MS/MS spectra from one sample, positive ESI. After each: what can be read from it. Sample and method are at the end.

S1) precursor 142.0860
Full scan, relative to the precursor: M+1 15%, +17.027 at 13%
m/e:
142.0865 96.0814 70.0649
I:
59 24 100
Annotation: Main product ions: 96.0814 C6H10N+, 70.0649 C4H8N+. Composition C7H12NO2+; not identified further. (p = 1.00). It comes off at 704 s. CE 50.
Possible structures for C7H11NO2 [M+H]+ (probability): CC1OC(=O)C2CCCN12, p=0.14; none of these, p=0.86

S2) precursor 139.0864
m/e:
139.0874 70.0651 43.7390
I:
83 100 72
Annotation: Composition C7H11N2O+; not identified further. Another ion of the same compound would help confirm this. (p = 0.96) The spectrum may be mixed. It comes off at 698 s. CE 50.

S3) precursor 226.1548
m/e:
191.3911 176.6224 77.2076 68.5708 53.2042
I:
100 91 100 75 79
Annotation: Composition C11H20N3O2+; not identified further. A better scan would help confirm this. Much of the strong signal is not assigned to this ion. The spectrum may be mixed. It comes off at 698 s. CE 50.

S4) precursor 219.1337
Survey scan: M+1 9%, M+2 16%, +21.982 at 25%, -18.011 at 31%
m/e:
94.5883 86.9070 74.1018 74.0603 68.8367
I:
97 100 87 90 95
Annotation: Composition C9H19N2O4+; not identified further. A better scan would help confirm this. Much of the strong signal is not assigned to this ion. It comes off at 720 s. CE 50.

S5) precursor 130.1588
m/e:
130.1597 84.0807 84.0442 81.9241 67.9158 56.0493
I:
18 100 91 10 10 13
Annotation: Ion formula probably C8H20N+. A better scan would help confirm this. Much of the strong signal is not assigned to this ion. The spectrum may be mixed. It comes off at 705 s. CE 50.

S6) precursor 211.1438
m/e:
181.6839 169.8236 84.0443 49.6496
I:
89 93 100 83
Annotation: Composition C11H19N2O2+; not identified further. A better scan would help confirm this. Much of the strong signal is not assigned to this ion. The spectrum may be mixed. It comes off at 705 s. CE 50.

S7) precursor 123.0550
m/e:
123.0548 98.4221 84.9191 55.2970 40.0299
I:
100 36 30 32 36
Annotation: Ion formula probably C6H7N2O+. A better scan would help confirm this. The spectrum may be mixed. It comes off at 703 s. CE 50.

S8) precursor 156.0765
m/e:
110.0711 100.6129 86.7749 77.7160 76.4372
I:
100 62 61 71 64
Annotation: Composition C6H10N3O2+; not identified further. A better scan would help confirm this. Much of the strong signal is not assigned to this ion. The spectrum may be mixed. It comes off at 692 s. CE 50.

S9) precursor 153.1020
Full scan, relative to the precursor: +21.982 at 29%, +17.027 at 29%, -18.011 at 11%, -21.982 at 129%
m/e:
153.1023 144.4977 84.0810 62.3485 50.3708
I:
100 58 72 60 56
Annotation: Ion formula probably C8H13N2O+. May be an in-source fragment. Much of the strong signal is not assigned to this ion. It comes off at 698 s. CE 50.

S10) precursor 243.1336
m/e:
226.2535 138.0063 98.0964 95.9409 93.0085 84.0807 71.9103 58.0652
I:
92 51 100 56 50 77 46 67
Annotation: Assigned ions: 98.0964 C6H12N+, 84.0807 C5H10N+. Ion formula probably C11H19N2O4+. (p = 0.84) The spectrum may be mixed. It comes off at 698 s. CE 50.

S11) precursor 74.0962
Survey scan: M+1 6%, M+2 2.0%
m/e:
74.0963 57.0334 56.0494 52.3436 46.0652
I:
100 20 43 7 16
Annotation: Composition C4H12N+; not identified further. A better scan would help confirm this. It comes off at 693 s. CE 50.

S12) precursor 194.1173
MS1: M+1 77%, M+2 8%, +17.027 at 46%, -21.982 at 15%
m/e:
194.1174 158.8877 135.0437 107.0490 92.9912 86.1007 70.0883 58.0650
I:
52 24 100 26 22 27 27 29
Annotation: Neutral losses: C3H9N to 135.0437. It comes off at 710 s. CE 50.

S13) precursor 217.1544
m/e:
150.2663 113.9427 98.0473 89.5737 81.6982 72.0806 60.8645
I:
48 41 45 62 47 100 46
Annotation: Ion formula probably C10H21N2O3+. Much of the strong signal is not assigned to this ion. The spectrum may be mixed. It comes off at 713 s. CE 50.

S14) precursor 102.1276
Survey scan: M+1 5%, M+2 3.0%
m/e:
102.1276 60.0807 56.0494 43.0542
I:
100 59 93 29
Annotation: Fragments: 60.0807 C3H10N+, 43.0542 C3H7+. Composition C6H16N+; not identified further. It comes off at 689 s. CE 50.

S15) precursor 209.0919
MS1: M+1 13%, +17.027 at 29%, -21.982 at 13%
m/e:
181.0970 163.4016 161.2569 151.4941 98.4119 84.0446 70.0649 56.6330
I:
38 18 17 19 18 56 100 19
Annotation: Fragments: 84.0446 C4H6NO+, 70.0649 C4H8N+. Composition C10H13N2O3+; not identified further. (p = 1.00). It comes off at 698 s. CE 50.
Possible structures (probability): 1,7-diazatricyclo[7.3.0.03,7]dodecane-2,6,8-trione, O=C1C2CCC(=O)N2C(=O)C2CCCN12 as [M+H]+, p=0.21; Cyclo(Pro-Glu), O=C(O)CCC1NC(=O)C2CCCN2C1=O as [M+H-H2O]+, p=0.10; PyroGlu-Pro, O=C1CCC(C(=O)N2CCCC2C(=O)O)N1 as [M+H-H2O]+, p=0.06; none of these, p=0.63

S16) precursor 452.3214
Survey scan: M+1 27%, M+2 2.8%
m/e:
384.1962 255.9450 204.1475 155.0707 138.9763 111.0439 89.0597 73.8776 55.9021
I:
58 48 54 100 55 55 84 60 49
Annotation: Assigned ions: 155.0707 C8H11O3+, 111.0439 C6H7O2+, 89.0597 C4H9O2+. Ion formula probably C22H46NO8+. Much of the strong signal is not assigned to this ion. It comes off at 687 s. CE 50.

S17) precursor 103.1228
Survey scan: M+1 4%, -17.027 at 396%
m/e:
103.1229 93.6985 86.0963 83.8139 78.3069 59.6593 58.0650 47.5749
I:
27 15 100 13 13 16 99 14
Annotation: Main product ions: 86.0963 C5H12N+, 58.0650 C3H8N+. C5H15N2+; most likely C5H14N2 as [M+H]+. No structure assigned. (p = 0.99). It comes off at 712 s. CE 50.
Possible structures for C5H14N2 [M+H]+ (probability): Dimethylaminopropylamine, CN(C)CCCN, p=0.26; N'-ethylpropane-1,3-diamine, CCNCCCN, p=0.05; none of these, p=0.69

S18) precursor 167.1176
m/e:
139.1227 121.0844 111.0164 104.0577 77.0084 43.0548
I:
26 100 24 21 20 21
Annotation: Not annotated. The spectrum may be mixed. It comes off at 709 s. CE 50.

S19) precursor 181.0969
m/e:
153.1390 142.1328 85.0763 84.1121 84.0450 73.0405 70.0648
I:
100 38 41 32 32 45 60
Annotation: Fragment formulas: 85.0763 C4H9N2+, 73.0405 C2H5N2O+, 70.0648 C4H8N+. Ion formula probably C9H13N2O2+. (p = 0.56) The spectrum may be mixed. It comes off at 703 s. CE 50.

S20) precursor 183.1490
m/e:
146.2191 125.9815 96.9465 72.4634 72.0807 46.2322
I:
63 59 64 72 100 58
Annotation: Ion formula probably C10H19N2O+. Much of the strong signal is not assigned to this ion. The spectrum may be mixed. It comes off at 688 s. CE 50.

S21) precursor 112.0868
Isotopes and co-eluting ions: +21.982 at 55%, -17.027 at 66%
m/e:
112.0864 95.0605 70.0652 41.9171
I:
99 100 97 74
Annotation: Assigned ions: 95.0605 C5H7N2+, 70.0652 C4H8N+. C5H10N3+; most likely C5H9N3 as [M+H]+. No structure assigned. (p = 0.74). It comes off at 690 s. CE 50.

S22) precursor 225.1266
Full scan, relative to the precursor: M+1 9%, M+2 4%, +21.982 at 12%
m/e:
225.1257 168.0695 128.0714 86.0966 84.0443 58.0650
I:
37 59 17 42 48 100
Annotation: Main product ions: 168.0695 C5H14NO3S+, 84.0443 C4H6NO+, 58.0650 C3H8N+. Ion formula probably C8H21N2O3S+. (p = 0.60). It comes off at 718 s. CE 50.
Possible structures for C8H21N2O3S [M]+ (probability): 3-aminopropyl-dimethyl-(3-sulfopropyl)azanium, C[N+](C)(CCCN)CCCS(=O)(=O)O, p=0.24; none of these, p=0.76

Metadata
Acquired on: Thermo Orbitrap Exploris 240
Run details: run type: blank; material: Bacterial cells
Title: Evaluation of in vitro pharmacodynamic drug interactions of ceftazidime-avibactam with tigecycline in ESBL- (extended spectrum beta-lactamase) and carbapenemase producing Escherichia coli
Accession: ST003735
